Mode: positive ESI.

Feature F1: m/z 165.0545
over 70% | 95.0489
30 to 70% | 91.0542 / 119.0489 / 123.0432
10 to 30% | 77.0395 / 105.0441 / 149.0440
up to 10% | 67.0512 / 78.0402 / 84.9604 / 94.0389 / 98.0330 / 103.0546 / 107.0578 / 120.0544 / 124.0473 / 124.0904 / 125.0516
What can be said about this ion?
Tentative composition C9H9O3+. Another ion of the same compound would help confirm this. Retention 0.3 min.
Fragment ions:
123.0432: C7H7O2+ (loss of C2H2O)
119.0489: C8H7O+ (loss of CH2O2)
103.0546: C8H7+ (loss of CH2O3)
95.0489: C6H7O+ (loss of C3H2O2)
91.0542: C7H7+ (loss of C2H2O3)
77.0395: C6H5+ (loss of C3H4O3)

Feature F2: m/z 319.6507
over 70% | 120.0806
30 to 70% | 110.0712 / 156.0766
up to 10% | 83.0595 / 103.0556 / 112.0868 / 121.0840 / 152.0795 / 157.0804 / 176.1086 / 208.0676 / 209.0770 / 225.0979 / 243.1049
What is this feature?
Small ions: 110.0712 C5H8N3+. Retention 3.2 min.

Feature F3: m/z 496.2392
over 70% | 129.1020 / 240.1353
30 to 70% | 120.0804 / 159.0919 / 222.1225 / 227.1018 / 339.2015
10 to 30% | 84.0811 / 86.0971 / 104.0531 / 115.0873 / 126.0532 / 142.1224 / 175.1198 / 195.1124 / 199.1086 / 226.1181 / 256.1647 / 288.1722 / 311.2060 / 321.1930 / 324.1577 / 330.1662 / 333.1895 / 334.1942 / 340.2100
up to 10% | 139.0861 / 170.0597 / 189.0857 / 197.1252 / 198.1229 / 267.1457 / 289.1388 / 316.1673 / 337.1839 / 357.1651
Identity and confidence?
Small ions: 159.0919 C10H11N2+, 142.1224 C8H16NO+, 129.1020 C6H13N2O+, 120.0804 C8H10N+, 84.0811 C5H10N+. Retention 3.5 min.

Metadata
Sample origin: Homo sapiens
Mass spectrometer: maXis
Run details: material: blood plasma; clinical group: HIV-, Lifetime MDD
Dataset: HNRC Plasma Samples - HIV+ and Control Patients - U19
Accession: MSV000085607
